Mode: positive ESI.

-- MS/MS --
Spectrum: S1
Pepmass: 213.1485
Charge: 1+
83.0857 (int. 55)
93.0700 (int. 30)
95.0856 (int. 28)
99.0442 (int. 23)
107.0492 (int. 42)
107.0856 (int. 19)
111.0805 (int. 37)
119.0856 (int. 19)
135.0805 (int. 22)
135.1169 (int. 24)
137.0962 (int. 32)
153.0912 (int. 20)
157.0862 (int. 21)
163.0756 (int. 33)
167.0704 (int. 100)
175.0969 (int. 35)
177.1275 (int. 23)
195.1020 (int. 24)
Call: Ion C12H21O3+, likely [M+H]+ of C12H20O3; structure open. Confidence 0.94. It comes off at 2.2 min.
Peak formulas, by exact mass: 177.1275 C12H17O+ | 157.0862 C8H13O3+ | 153.0912 C9H13O2+ | 137.0962 C9H13O+ | 135.1169 C10H15+ | 119.0856 C9H11+ | 111.0805 C7H11O+ | 107.0856 C8H11+ | 107.0492 C7H7O+ | 99.0442 C5H7O2+ | 95.0856 C7H11+ | 93.0700 C7H9+ | 83.0857 C6H11+

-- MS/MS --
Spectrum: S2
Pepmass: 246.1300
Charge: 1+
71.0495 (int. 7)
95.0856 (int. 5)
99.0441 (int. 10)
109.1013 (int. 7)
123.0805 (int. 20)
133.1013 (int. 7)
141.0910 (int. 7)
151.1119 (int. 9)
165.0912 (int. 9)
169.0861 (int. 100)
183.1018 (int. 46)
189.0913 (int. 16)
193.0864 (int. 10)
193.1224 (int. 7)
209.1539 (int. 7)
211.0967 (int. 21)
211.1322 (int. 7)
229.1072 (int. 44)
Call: Fragments with one fitting formula: 109.1013 C8H13+. No confident formula. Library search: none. It comes off at 2.2 min.

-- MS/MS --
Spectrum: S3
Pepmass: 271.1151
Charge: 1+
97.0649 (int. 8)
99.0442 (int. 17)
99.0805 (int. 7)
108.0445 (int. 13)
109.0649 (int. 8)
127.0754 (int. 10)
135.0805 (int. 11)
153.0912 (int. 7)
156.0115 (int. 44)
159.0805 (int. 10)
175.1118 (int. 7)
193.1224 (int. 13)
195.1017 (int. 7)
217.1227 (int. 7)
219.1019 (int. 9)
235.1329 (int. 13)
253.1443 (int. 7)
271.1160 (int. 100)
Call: Composition C11H20NaO6+; not identified further. This ion alone may not settle the call. Confidence 0.98. It comes off at 2.2 min.
Peak formulas, by exact mass: 271.1160 precursor | 195.1017 C11H15O3+ | 153.0912 C9H13O2+ | 127.0754 C7H11O2+ | 109.0649 C7H9O+ | 99.0805 C6H11O+ | 99.0442 C5H7O2+ | 97.0649 C6H9O+

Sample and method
Source: Homo sapiens
Acquired on: Q Exactive
Study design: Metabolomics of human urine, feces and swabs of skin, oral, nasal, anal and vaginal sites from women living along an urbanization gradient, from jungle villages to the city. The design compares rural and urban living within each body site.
Sample metadata: extract: ethanol-water (9:1); material: vagina; clinical group: healthy; method: C18 positive ESI, Q Exactive
Title: Amerindians UrbanizationGradient
Keywords: feces, urine, skin, urban
